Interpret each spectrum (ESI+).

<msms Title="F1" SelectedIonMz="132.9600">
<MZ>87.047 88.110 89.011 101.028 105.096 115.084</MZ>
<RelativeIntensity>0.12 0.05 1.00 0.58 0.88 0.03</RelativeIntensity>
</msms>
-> Reads as inorganic or metal-containing ion. This scan alone may not settle the call. Confidence 0.78. Observed at 10.5 min.

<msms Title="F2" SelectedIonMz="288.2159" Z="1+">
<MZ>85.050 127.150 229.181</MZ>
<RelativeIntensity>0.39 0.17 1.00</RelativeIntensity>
<assignment>"" "" "C13H25O3+ loss of C2H5NO"</assignment>
</msms>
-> Ion formula probably C15H30NO4+. This scan alone may not settle the call. Confidence 0.90. Observed at 10.5 min.

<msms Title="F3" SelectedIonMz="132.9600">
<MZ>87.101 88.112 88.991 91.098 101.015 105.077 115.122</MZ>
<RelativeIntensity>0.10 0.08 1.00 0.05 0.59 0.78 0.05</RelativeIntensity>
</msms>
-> Reads as inorganic or metal-containing ion. This scan alone may not settle the call. Confidence 0.78. Observed at 10.4 min.

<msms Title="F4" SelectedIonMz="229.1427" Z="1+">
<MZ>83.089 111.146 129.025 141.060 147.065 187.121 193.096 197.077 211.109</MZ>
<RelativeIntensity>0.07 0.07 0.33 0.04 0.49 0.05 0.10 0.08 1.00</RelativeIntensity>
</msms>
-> The ion is C12H21O4+. This scan alone may not settle the call. Some main peaks are unassigned, so the spectrum may be mixed. Observed at 10.4 min.

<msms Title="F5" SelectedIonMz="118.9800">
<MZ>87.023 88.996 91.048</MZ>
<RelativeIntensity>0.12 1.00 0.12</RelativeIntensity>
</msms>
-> Reads as inorganic or metal-containing ion. This scan alone may not settle the call. Confidence 0.78. Observed at 10.5 min.

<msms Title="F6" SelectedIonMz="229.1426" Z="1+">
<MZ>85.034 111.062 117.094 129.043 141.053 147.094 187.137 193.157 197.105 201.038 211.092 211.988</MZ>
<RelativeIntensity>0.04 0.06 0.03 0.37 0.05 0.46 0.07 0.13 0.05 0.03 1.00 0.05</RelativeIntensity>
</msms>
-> Ion formula probably C12H21O4+. This scan alone may not settle the call. Some main peaks are unassigned, so the spectrum may be mixed. Observed at 10.5 min.

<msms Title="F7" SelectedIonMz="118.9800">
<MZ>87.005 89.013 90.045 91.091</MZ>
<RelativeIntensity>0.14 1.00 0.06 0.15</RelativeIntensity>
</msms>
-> Reads as inorganic or metal-containing ion. This scan alone may not settle the call. Confidence 0.78. Observed at 10.5 min.

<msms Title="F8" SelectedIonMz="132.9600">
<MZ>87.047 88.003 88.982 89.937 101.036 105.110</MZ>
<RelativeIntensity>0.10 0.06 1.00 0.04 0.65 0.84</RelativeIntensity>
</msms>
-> Reads as inorganic or metal-containing ion. This scan alone may not settle the call. Confidence 0.78. Observed at 10.5 min.

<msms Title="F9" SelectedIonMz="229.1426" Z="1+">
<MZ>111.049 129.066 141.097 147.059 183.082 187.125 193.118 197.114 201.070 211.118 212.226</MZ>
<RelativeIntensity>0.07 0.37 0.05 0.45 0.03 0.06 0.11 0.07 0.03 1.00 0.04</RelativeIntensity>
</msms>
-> The ion is C12H21O4+. This scan alone may not settle the call. Some main peaks are unassigned, so the spectrum may be mixed. Observed at 10.5 min.

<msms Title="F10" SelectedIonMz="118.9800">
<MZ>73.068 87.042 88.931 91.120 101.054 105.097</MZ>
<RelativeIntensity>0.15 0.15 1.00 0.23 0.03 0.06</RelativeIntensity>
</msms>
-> Reads as inorganic or metal-containing ion. This scan alone may not settle the call. Confidence 0.78. Observed at 10.5 min.

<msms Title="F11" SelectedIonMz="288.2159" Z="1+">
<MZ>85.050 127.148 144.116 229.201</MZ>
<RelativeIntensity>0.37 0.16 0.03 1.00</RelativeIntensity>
<assignment>"" "C9H19+" "" ""</assignment>
</msms>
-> Ion formula probably C15H30NO4+. This scan alone may not settle the call. Confidence 0.70. Observed at 10.5 min.

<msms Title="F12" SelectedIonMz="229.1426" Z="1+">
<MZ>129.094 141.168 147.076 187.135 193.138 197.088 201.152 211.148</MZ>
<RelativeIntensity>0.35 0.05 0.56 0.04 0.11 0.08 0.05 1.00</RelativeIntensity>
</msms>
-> Ion formula probably C12H21O4+. This scan alone may not settle the call. Some main peaks are unassigned, so the spectrum may be mixed. Observed at 10.5 min.

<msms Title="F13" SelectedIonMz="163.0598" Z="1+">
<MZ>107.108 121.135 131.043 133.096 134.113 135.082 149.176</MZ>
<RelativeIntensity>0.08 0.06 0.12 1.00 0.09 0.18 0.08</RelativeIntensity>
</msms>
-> Ion formula probably C6H11O5+. This scan alone may not settle the call. Some main peaks are unassigned, so the spectrum may be mixed. Observed at 10.5 min.

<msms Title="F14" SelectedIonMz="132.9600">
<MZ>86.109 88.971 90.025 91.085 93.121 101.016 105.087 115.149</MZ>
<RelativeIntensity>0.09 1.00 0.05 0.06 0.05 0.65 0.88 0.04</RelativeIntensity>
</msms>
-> Reads as inorganic or metal-containing ion. This scan alone may not settle the call. Confidence 0.78. Observed at 10.5 min.

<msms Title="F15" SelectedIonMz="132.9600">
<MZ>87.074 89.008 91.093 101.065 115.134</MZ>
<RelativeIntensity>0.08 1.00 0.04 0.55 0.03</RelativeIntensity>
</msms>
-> Reads as inorganic or metal-containing ion. This scan alone may not settle the call. Confidence 0.78. Observed at 10.5 min.

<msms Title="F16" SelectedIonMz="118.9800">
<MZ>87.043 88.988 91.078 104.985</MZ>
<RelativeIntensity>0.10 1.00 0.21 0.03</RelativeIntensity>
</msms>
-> Reads as inorganic or metal-containing ion. This scan alone may not settle the call. Confidence 0.78. Observed at 10.5 min.

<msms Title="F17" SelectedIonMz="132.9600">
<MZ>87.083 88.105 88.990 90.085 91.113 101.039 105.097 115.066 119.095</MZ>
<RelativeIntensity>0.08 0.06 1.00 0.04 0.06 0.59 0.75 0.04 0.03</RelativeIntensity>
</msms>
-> Reads as inorganic or metal-containing ion. This scan alone may not settle the call. Confidence 0.78. Observed at 10.5 min.

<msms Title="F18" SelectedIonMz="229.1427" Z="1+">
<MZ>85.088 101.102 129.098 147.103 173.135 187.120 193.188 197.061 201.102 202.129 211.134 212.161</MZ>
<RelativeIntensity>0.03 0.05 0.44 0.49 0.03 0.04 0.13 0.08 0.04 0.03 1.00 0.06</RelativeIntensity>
<assignment>"" "" "" "C7H15O3+ loss of C5H6O" "" "" "" "" "" "" "C12H19O3+ loss of H2O" ""</assignment>
</msms>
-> Ion formula probably C12H21O4+. This scan alone may not settle the call. Confidence 0.67. Observed at 10.5 min.

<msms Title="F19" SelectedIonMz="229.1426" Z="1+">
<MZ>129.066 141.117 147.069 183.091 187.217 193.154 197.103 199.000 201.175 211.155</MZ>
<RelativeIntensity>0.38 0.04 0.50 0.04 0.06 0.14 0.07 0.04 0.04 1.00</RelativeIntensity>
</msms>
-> Ion formula probably C12H21O4+. This scan alone may not settle the call. Some main peaks are unassigned, so the spectrum may be mixed. Observed at 10.5 min.

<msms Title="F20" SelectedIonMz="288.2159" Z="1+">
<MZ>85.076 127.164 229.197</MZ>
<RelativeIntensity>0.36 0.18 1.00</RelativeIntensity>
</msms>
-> Ion formula probably C15H30NO4+. This scan alone may not settle the call. Some main peaks are unassigned, so the spectrum may be mixed. Observed at 10.4 min.

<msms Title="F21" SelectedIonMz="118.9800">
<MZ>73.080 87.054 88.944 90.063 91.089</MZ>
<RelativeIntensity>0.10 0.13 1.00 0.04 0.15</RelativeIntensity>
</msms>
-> Reads as inorganic or metal-containing ion. Confidence 0.80. Observed at 10.4 min.

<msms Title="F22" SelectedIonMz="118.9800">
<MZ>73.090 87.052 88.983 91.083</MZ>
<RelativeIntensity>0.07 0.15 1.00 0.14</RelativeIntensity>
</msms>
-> Reads as inorganic or metal-containing ion. Confidence 0.80. Observed at 10.5 min.

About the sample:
Organism: Homo sapiens
MS platform: LTQ Orbitrap Velos (Thermo Scientific)
Sample metadata: material: maternal plasma
Title: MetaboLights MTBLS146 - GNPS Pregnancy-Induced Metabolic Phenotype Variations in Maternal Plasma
